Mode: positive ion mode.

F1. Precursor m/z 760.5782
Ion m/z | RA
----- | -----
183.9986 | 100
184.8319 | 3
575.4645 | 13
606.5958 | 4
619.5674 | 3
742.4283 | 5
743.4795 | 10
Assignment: Ion formula probably C42H83NO8P+. Likely class: Glycerophospholipids. It comes off at 19.7 min.

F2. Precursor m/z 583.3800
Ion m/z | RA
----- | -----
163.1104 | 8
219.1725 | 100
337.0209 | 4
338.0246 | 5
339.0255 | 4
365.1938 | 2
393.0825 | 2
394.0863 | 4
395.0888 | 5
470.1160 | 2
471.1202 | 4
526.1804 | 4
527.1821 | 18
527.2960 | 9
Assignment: Ranked ion formulas (unconfirmed): C32H55O9+, score 0.11. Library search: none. It comes off at 19.7 min.

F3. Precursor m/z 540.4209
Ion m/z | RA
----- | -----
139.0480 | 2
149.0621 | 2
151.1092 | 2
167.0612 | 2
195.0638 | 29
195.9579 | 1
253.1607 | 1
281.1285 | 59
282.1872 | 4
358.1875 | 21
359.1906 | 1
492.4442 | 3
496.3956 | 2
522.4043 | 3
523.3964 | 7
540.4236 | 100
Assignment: Precursor loses NH3 to 523.3964. Ion formula probably C31H58NO6+. This scan alone may not settle the call. It comes off at 20.2 min.

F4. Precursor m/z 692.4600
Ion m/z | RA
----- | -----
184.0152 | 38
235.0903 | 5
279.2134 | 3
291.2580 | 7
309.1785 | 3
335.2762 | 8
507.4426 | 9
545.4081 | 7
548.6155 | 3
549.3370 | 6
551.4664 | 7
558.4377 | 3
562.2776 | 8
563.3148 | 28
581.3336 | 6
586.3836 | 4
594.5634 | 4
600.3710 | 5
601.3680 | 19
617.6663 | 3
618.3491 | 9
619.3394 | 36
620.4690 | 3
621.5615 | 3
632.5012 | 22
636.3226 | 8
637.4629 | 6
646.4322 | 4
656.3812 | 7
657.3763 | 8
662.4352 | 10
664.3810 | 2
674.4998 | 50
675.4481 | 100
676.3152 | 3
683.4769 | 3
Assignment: Ion formula probably C41H62N3O6+. This scan alone may not settle the call. Some main peaks are unassigned, so the spectrum may be mixed. It comes off at 19.9 min.

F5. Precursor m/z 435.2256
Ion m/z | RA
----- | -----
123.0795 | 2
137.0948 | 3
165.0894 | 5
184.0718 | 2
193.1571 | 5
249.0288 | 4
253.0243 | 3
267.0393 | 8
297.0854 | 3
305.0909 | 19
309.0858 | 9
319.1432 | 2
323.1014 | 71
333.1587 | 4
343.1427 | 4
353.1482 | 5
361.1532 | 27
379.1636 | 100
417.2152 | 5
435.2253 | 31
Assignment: Precursor loses C4H8 to 379.1636. Ranked ion formulas (unconfirmed): C24H36O5P+, score 0.56; C26H31N2O4+, score 0.28. Top candidate: [M+H]+ of C24H35O5P. Under C24H36O5P+: fragment formulas: 379.1636 C20H28O5P+, 361.1532 C20H26O4P+, 323.1014 C16H20O5P+, 309.0858 C15H18O5P+, 305.0909 C16H18O4P+, 267.0393 C12H12O5P+. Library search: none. It comes off at 20.3 min.

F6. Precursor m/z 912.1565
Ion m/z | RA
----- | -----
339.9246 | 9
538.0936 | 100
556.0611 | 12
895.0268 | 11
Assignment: [M+H]+ of C27H44N7O20P3S; best candidate, uncertain: 3-Hydroxy-3-methylglutaryl-CoA, CC(O)(CC(=O)O)CC(=O)SCCNC(=O)CCNC(=O)C(O)C(C)(C)COP(=O)(O)OP(=O)(O)OCC1OC(n2cnc3c(N)ncnc32)C(O)C1OP(=O)(O)O. It comes off at 20.1 min.
Possible structures for C27H44N7O20P3S [M+H]+ (probability): 3-Hydroxy-3-methylglutaryl-CoA, CC(O)(CC(=O)O)CC(=O)SCCNC(=O)CCNC(=O)C(O)C(C)(C)COP(=O)(O)OP(=O)(O)OCC1OC(n2cnc3c(N)ncnc32)C(O)C1OP(=O)(O)O (56%); 3-Hydroxyadipyl-CoA, CC(C)(COP(=O)(O)OP(=O)(O)OCC1OC(n2cnc3c(N)ncnc32)C(O)C1OP(=O)(O)O)C(O)C(=O)NCCC(=O)NCCSC(=O)CC(O)CCC(=O)O (7%); something else (37%)

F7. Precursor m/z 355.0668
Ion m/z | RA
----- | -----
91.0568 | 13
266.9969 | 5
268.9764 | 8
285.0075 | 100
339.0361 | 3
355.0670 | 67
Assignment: Reads as siloxane background ion. It comes off at 19.6 min.

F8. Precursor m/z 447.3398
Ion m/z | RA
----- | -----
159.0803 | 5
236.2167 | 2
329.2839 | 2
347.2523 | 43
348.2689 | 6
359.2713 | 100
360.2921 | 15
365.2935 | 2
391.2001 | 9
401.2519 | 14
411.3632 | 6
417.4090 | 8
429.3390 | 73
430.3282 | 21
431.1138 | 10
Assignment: Ion formula probably C26H48NaO4+. This scan alone may not settle the call. It comes off at 19.8 min.

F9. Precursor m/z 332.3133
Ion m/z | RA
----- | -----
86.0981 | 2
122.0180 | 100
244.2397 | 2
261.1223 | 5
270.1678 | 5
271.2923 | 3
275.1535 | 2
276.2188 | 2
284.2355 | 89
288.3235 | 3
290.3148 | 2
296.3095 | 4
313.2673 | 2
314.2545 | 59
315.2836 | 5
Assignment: Ion formula probably C19H42NO3+. This scan alone may not settle the call. It comes off at 19.5 min.

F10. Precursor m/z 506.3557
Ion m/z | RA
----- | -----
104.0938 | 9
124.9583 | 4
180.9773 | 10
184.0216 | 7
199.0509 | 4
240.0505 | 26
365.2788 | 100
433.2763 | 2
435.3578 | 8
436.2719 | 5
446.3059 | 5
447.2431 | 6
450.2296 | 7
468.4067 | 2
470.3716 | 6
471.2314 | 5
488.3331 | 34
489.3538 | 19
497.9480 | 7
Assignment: Likely formula C26H52NO6P ([M+H]+, ion C26H53NO6P+). Likely class: Glycerophospholipids. This scan alone may not settle the call. It comes off at 19.8 min.

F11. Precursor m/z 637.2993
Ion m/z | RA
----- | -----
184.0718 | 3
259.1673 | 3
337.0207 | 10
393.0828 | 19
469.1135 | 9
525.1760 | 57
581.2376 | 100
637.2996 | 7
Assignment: Precursor loses C4H8 to 581.2376. [M+H]+ of C33H50O8P2; best candidate, uncertain: CC(C)(C)c1ccc(OP2(=O)OCC3(CO2)COP(=O)(Oc2ccc(C(C)(C)C)cc2C(C)(C)C)OC3)c(C(C)(C)C)c1. This scan alone may not settle the call. It comes off at 20.1 min.
Possible structures for C33H50O8P2 [M+H]+ (probability): CC(C)(C)c1ccc(OP2(=O)OCC3(CO2)COP(=O)(Oc2ccc(C(C)(C)C)cc2C(C)(C)C)OC3)c(C(C)(C)C)c1 (60%); something else (40%)

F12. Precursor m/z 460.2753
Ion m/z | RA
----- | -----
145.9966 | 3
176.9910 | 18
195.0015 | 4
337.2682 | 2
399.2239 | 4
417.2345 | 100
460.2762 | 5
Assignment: Assigned ions: 417.2345 C19H39NaO6P+, 176.9910 C3H7NaO5P+. Tentatively the lipid LPE O-16:1 (C21H44NO6P, [M+Na]+). It comes off at 19.9 min.

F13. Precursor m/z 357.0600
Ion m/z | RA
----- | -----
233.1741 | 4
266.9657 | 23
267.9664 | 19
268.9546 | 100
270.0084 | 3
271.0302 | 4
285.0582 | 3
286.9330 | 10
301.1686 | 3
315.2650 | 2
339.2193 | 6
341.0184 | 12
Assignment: Reads as inorganic or metal-containing ion. This scan alone may not settle the call. It comes off at 19.7 min.

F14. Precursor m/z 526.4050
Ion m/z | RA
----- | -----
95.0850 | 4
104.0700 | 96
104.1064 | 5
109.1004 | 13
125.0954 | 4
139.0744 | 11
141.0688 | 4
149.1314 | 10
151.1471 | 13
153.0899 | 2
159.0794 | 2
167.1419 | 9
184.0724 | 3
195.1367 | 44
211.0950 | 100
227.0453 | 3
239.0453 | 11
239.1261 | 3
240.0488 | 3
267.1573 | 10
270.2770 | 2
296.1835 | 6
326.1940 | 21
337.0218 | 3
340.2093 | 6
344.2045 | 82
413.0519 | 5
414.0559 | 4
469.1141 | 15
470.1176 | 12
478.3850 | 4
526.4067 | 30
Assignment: Ranked ion formulas (unconfirmed): C30H56NO6+, score 0.65. Under C30H56NO6+: fragment formulas: 344.2045 C17H30NO6+, 211.0950 C11H15O4+, 195.1367 C12H19O2+. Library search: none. It comes off at 19.9 min.

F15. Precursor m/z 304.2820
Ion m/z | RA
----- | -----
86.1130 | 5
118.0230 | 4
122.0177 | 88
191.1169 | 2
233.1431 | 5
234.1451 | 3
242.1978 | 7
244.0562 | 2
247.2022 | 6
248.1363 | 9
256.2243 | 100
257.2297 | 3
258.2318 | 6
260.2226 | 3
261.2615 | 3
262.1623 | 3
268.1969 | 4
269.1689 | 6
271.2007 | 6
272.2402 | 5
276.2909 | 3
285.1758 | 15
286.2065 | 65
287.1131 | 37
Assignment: Ion formula probably C17H38NO3+. This scan alone may not settle the call. It comes off at 20.0 min.

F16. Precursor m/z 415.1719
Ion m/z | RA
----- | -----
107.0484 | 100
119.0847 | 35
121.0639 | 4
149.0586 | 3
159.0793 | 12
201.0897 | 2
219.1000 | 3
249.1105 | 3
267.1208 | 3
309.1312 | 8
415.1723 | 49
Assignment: Composition C23H27O7+; not identified further. This scan alone may not settle the call. It comes off at 19.5 min.

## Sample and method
Source: Homo sapiens
Acquired on: LTQ Orbitrap Velos
Preparation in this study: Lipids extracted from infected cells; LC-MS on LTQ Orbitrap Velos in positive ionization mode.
Dose: MOI 5
Material: cells
Time: 0 h post-infection
Strain: 2B4
Treatment: mock infection
Method: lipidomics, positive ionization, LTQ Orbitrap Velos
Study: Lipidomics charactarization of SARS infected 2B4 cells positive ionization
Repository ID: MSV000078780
